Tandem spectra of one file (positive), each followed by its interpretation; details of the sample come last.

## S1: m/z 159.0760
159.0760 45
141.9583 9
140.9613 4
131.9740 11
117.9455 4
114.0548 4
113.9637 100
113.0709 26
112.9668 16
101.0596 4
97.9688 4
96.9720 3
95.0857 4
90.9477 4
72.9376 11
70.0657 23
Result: Precursor loses CH2O2 to 113.0709. Tentative composition C6H11N2O3+. Some main peaks are unassigned, so the spectrum may be mixed. RT 1.4 min.

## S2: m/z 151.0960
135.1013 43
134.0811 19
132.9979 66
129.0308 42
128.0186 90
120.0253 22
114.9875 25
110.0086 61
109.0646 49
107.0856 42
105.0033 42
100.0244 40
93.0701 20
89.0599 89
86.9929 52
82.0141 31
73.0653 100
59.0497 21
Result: Ion C6H15O4+, likely [M+H]+ of C6H14O4; structure open. Some main peaks are unassigned, so the spectrum may be mixed. RT 1.4 min.

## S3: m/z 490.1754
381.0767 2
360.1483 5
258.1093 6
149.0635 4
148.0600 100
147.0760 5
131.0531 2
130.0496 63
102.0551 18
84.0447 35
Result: Probably not a sample metabolite as such: magnesium adduct ion, MgC17H30N4O11+. RT 1.4 min.

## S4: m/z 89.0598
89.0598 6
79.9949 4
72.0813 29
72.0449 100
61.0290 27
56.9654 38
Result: Precursor loses C2H4 to 61.0290. Composition C4H9O2+; not identified further. This scan alone may not settle the call. Some main peaks are unassigned, so the spectrum may be mixed. RT 1.4 min.

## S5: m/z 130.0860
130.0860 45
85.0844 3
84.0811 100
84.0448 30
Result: Precursor loses CH2O2 to 84.0811, C2H6O to 84.0448. [M+H]+ of C6H11NO2; best candidate, uncertain: Pipecolic acid, O=C(O)C1CCCCN1. Class: Carboxylic acids and derivatives. RT 1.4 min.
Structure candidates for C6H11NO2 [M+H]+, most likely first: Pipecolic acid, O=C(O)C1CCCCN1, p=70% | not listed, p=30%

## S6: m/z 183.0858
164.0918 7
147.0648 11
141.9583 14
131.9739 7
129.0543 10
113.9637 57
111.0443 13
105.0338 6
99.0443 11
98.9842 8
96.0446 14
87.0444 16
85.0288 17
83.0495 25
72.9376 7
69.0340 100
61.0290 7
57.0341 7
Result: Precursor loses 2 H2O to 147.0648, 3 H2O to 129.0543. [M+H]+ of C6H14O6; a weak lead is Mannitol, OCC(O)C(O)C(O)C(O)CO or something close to it. RT 1.4 min.
Structure candidates for C6H14O6 [M+H]+, most likely first: Mannitol, OCC(O)C(O)C(O)C(O)CO, p=66% | 3-(hydroxymethyl)pentane-1,2,3,4,5-pentol, OCC(O)C(O)(CO)C(O)CO, p=3% | 3-[(1S)-1,2-dihydroxyethoxy]butane-1,2,4-triol, OCC(O)OC(CO)C(O)CO, p=3% | not listed, p=28%

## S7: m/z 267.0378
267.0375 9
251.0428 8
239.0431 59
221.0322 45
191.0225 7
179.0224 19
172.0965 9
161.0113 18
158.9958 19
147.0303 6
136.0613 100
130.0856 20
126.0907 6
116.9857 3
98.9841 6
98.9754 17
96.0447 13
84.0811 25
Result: Reads as metal adduct ion. This scan alone may not settle the call. RT 1.4 min.

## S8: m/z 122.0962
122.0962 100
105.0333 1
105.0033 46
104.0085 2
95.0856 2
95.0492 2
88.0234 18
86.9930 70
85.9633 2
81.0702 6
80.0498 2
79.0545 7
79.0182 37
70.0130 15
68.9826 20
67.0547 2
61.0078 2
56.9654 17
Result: Composition C8H12N+; not identified further. This scan alone may not settle the call. Some main peaks are unassigned, so the spectrum may be mixed. RT 1.4 min.

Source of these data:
The study covers: Bacteria, Fungi
Acquired on: Q Exactive Plus
Sample: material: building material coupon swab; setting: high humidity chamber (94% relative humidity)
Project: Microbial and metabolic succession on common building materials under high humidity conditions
